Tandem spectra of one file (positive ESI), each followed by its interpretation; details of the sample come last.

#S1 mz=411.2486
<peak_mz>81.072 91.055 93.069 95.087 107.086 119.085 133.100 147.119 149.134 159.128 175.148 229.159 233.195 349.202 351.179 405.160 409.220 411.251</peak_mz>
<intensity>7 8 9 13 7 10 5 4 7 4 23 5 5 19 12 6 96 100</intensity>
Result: Ion formula probably C24H36NaO4+. This scan alone may not settle the call. Eluted at 3.5 min.

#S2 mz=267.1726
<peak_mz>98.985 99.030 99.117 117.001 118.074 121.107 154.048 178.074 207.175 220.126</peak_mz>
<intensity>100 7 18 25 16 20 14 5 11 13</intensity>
<label>"H4O4P+" "" "C7H15+" "" "" "" "" "" "" ""</label>
Result: Ion formula probably C12H28O4P+. Confidence 0.61. Eluted at 3.7 min.
Ranked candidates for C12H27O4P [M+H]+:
- Triisobutyl phosphate, CC(C)COP(=O)(OCC(C)C)OCC(C)C: 0.11
- Tributyl phosphate, CCCCOP(=O)(OCCCC)OCCCC: 0.03
- something else: 0.86

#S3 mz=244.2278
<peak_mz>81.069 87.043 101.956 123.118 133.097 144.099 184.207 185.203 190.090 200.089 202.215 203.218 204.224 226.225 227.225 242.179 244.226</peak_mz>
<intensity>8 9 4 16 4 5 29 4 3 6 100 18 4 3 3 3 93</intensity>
<label>"C6H9+" "C4H7O2+" "" "C9H15+" "" "" "C12H26N+ loss of C2H4O2" "" "" "" "C12H28NO+ loss of C2H2O" "" "" "" "" "" "C14H30NO2+ precursor"</label>
Result: C14H30NO2+; most likely C14H29NO2 as [M+H]+. No structure assigned. Confidence 0.74. Eluted at 3.7 min.

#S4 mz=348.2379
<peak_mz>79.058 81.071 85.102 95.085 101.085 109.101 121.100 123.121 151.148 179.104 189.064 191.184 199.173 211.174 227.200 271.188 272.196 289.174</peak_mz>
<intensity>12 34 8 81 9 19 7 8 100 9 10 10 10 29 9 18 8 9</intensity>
<label>"" "" "" "C7H11+" "" "C8H13+" "C9H13+" "" "C11H19+" "" "" "" "" "" "C14H27O2+" "" "" ""</label>
Result: C17H34NO6+; most likely C17H30O6 as [M+NH4]+. No structure assigned. This scan alone may not settle the call. Confidence 0.89. Eluted at 3.8 min.
Ranked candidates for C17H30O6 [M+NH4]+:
- (3,7-diacetyloxy-2,8-dimethylnonan-5-yl) acetate, CC(=O)OC(CC(OC(C)=O)C(C)C)CC(OC(C)=O)C(C)C: 0.09
- 2,2-bis(acetyloxymethyl)nonyl acetate, CCCCCCCC(COC(C)=O)(COC(C)=O)COC(C)=O: 0.03
- something else: 0.88

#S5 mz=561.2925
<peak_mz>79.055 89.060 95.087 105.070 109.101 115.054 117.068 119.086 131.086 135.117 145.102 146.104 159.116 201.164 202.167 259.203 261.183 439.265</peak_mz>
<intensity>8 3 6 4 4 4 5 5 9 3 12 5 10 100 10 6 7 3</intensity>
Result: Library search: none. No formula scored well. Low-mass fragments fit 159.116 C12H15+, 131.086 C10H11+, 119.086 C9H11+. Eluted at 3.6 min.

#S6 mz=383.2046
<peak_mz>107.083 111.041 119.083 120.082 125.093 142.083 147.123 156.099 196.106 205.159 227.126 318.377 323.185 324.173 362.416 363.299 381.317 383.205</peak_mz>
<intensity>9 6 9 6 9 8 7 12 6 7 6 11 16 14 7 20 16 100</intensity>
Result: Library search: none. No formula scored well. Losses from the precursor: C2H4O2 to 323.185. Low-mass fragments fit 147.123 C5H15N4O+. Eluted at 3.6 min.

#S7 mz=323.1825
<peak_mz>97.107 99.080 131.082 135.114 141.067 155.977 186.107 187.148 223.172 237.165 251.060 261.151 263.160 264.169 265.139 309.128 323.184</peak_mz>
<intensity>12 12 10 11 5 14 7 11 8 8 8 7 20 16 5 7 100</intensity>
<label>"" "C6H11O+" "" "" "" "" "" "C14H19+" "" "" "" "" "C14H24NaO3+ loss of C2H4O2" "" "" "" "C16H28NaO5+ precursor"</label>
Result: Ion formula probably C16H28NaO5+. This scan alone may not settle the call. Confidence 0.73. Eluted at 3.5 min.

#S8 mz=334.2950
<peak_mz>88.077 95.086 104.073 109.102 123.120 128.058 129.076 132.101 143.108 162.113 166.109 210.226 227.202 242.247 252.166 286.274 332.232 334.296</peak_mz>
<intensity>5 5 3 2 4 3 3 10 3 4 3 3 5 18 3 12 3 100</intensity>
<label>"" "C7H11+" "" "" "" "" "" "C6H14NO2+" "" "C7H16NO3+" "" "" "" "C15H32NO+ loss of C3H8O3" "" "C17H36NO2+ loss of CH4O2" "" "C18H40NO4+ precursor"</label>
Result: Ion formula probably C18H40NO4+. Confidence 0.64. Eluted at 3.7 min.
Ranked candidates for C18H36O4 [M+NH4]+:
- 10,18-dihydroxyoctadecanoic acid, O=C(O)CCCCCCCCC(O)CCCCCCCCO: 0.14
- 9,18-dihydroxyoctadecanoic acid, O=C(O)CCCCCCCC(O)CCCCCCCCCO: 0.08
- something else: 0.78

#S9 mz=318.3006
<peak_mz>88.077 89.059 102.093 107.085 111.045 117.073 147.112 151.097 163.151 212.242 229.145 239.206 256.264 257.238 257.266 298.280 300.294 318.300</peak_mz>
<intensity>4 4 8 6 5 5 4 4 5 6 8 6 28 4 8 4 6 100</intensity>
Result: The ion is C18H40NO3+. Eluted at 3.7 min.

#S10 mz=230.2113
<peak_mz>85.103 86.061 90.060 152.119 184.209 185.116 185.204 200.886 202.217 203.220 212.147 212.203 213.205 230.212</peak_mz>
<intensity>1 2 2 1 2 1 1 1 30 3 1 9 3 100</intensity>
<label>"" "" "" "" "" "" "" "" "C12H28NO+ loss of CO" "" "" "" "" "C13H28NO2+ precursor"</label>
Result: C13H28NO2+; most likely C13H27NO2 as [M+H]+. No structure assigned. This scan alone may not settle the call. Confidence 0.89. Eluted at 3.6 min.

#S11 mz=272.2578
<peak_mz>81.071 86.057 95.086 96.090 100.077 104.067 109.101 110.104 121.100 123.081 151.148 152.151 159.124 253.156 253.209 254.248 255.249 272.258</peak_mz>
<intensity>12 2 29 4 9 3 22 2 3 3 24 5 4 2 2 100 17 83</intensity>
<label>"" "" "C7H11+" "" "C5H10NO+" "" "C8H13+" "" "" "" "" "" "" "" "" "C16H32NO+ loss of H2O" "" "C16H34NO2+ precursor"</label>
Result: The ion is C16H34NO2+. This scan alone may not settle the call. Confidence 0.97. Eluted at 3.8 min.

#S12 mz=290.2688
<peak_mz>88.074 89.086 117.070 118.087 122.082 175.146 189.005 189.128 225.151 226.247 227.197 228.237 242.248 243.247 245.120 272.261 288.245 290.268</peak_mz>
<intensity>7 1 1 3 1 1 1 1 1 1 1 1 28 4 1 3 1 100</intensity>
<label>"" "" "" "C5H12NO2+" "C4H12NO3+" "" "" "" "" "" "" "" "C15H32NO+ loss of CH4O2" "" "" "" "" "C16H36NO3+ precursor"</label>
Result: The ion is C16H36NO3+. This scan alone may not settle the call. Confidence 0.95. Eluted at 3.8 min.
Ranked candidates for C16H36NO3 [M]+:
- dodecyl-hydroxy-bis(2-hydroxyethyl)azanium, CCCCCCCCCCCC[N+](O)(CCO)CCO: 0.30
- something else: 0.70

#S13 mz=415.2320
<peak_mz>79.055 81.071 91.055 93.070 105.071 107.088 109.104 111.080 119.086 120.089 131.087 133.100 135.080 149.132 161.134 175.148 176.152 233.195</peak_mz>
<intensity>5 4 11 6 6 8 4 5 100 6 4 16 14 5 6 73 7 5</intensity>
<label>"C6H7+" "" "C7H7+" "C7H9+" "" "" "" "C7H11O+" "C9H11+" "" "" "C10H13+" "C9H11O+" "C11H17+" "" "C13H19+" "" ""</label>
Result: C21H35O8+; most likely C21H34O8 as [M+H]+. No structure assigned. Confidence 0.88. Eluted at 3.5 min.
Ranked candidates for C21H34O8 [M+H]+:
- CC(=O)OC(C)C=CC1=C(C)CC(OC2OC(CO)C(O)C(O)C2O)CC1(C)C (in silico): 0.11
- something else: 0.89

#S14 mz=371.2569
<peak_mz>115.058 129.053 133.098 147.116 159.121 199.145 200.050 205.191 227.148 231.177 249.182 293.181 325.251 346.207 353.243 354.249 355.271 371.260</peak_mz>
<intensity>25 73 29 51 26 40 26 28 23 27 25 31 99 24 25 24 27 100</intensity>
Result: Ion formula probably C24H35O3+. Some main peaks are unassigned, so the spectrum may be mixed. Eluted at 3.6 min.

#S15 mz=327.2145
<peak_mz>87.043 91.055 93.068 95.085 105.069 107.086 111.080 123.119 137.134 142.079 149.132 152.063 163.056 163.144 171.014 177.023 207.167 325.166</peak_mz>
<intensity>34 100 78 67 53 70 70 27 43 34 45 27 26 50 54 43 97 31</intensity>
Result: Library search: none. No formula scored well. Low-mass fragments fit 149.132 C11H17+, 137.134 C10H17+, 107.086 C8H11+, 95.085 C7H11+, 91.055 C7H7+. Possible markers: 91.055 (benzyl or tropylium). Eluted at 3.6 min.

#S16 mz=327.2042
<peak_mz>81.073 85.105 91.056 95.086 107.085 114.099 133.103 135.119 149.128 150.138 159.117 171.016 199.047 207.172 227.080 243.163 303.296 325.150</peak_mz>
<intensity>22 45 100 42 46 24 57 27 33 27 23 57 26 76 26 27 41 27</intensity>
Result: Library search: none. No formula scored well. Low-mass fragments fit 159.117 C12H15+, 149.128 C6H17N2O2+, 107.085 C8H11+, 95.086 C7H11+. Eluted at 3.6 min.

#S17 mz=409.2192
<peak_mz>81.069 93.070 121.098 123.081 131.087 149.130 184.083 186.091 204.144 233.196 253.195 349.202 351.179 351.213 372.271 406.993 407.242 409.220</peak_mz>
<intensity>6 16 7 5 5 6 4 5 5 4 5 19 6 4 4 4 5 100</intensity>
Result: Ion formula probably C20H34NaO7+. Eluted at 3.6 min.

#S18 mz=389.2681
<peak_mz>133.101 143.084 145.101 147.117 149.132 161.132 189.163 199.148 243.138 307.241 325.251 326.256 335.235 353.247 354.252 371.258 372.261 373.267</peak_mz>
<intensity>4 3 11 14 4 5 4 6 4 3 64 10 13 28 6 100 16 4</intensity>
<label>"C10H13+" "" "C11H13+" "C11H15+" "C11H17+" "C12H17+" "C14H21+" "C15H19+" "C16H19O2+" "" "C23H33O+ loss of CH2O2 + H2O" "" "C24H31O+ loss of 3 H2O" "C24H33O2+ loss of 2 H2O" "" "C24H35O3+ loss of H2O" "" ""</label>
Result: [M+H]+ of C24H36O4; a weak lead is 3,12-Diketocholanic acid, CC(CCC(=O)O)C1CCC2C3CCC4CC(=O)CCC4(C)C3CC(=O)C12C or something close to it. Likely class: Steroids and steroid derivatives. Confidence 0.51. Eluted at 3.5 min.
Ranked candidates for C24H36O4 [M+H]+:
- 3,12-Diketocholanic acid, CC(CCC(=O)O)C1CCC2C3CCC4CC(=O)CCC4(C)C3CC(=O)C12C: 0.32
- 7,12-Dioxo-5beta-cholan-24-oic acid, CC(CCC(=O)O)C1CCC2C3C(=O)CC4CCCCC4(C)C3CC(=O)C12C: 0.05
- something else: 0.63

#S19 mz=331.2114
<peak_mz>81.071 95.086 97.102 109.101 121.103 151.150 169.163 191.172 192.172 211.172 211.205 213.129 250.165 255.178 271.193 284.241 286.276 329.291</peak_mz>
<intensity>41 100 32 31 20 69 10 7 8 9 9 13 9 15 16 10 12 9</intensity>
<label>"C6H9+" "C7H11+" "C7H13+" "C8H13+" "" "" "" "" "" "" "C14H27O+" "C15H17O+" "" "" "" "" "" ""</label>
Result: Ion formula probably C17H31O6+. Confidence 0.68. Eluted at 3.8 min.

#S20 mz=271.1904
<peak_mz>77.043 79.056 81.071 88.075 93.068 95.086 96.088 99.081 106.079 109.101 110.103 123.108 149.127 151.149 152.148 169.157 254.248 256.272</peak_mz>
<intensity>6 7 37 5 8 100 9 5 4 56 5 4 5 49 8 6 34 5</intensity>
<label>"" "" "C6H9+" "" "" "C7H11+" "" "C6H11O+" "" "C8H13+" "" "" "" "C11H19+" "" "" "" ""</label>
Result: C15H27O4+; most likely C15H26O4 as [M+H]+. No structure assigned. This scan alone may not settle the call. Confidence 0.84. Eluted at 3.8 min.

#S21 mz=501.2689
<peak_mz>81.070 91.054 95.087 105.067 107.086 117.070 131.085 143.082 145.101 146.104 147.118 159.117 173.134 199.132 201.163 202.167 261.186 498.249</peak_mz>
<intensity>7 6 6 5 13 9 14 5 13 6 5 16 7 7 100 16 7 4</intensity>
<label>"C6H9+" "C7H7+" "" "" "C8H11+" "C9H9+" "C10H11+" "" "C11H13+" "" "C11H15+" "C12H15+" "" "C11H19O3+" "C15H21+" "" "C17H25O2+" ""</label>
Result: C25H41O10+; most likely C25H40O10 as [M+H]+. No structure assigned. Confidence 0.79. Eluted at 3.6 min.

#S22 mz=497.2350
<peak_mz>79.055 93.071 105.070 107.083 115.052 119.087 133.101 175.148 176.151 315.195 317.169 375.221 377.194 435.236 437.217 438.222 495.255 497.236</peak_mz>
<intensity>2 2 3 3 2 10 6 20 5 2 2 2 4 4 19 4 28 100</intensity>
<label>"C6H7+" "" "C8H9+" "" "" "" "C10H13+" "C13H19+" "" "C20H27O3+" "" "" "" "C22H36NaO7+ loss of CH2O3" "" "" "" "C23H38NaO10+ precursor"</label>
Result: Ion formula probably C23H38NaO10+. Confidence 0.68. Eluted at 3.5 min.

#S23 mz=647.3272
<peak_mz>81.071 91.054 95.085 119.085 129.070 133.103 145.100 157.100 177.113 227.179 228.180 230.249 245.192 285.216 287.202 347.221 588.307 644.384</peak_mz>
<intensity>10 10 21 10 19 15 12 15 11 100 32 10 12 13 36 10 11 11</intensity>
<label>"C6H9+" "C7H7+" "C7H11+" "C9H11+" "C10H9+" "" "C11H13+" "C12H13+" "" "C17H23+" "" "" "" "" "C19H27O2+" "C21H31O4+" "" ""</label>
Result: Ion formula probably C31H51O14+. Another ion of the same compound would help confirm this. Confidence 0.55. Eluted at 3.7 min.

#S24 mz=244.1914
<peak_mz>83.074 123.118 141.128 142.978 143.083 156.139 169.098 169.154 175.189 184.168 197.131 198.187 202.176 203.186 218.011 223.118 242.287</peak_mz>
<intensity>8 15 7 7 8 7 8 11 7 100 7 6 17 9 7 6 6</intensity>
<label>"" "" "C9H17O+" "" "" "" "" "" "" "C11H22NO+ loss of C2H4O2" "" "" "" "" "" "" ""</label>
Result: Ion formula probably C13H26NO3+. Confidence 0.83. Eluted at 3.5 min.
Ranked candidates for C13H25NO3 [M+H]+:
- 11-acetamidoundecanoic acid, CC(=O)NCCCCCCCCCCC(=O)O: 0.17
- something else: 0.83

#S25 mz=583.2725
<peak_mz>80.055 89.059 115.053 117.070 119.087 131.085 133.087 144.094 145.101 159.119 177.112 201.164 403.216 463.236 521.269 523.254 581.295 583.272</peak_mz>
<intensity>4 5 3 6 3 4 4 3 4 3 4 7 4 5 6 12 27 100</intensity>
<label>"" "C4H9O2+" "" "C9H9+" "" "C10H11+" "C6H13O3+" "C11H12+•" "C11H13+" "" "C8H17O4+" "C15H21+" "C16H35O11+" "C25H35O8+" "C26H42NaO9+ loss of CH2O3" "" "" "C27H44NaO12+ precursor"</label>
Result: Ion formula probably C27H44NaO12+. Confidence 0.60. Eluted at 3.7 min.

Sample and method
Species: Homo sapiens
Acquired on: maXis
Sample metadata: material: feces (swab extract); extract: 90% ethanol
Title: AMG 500 09202016
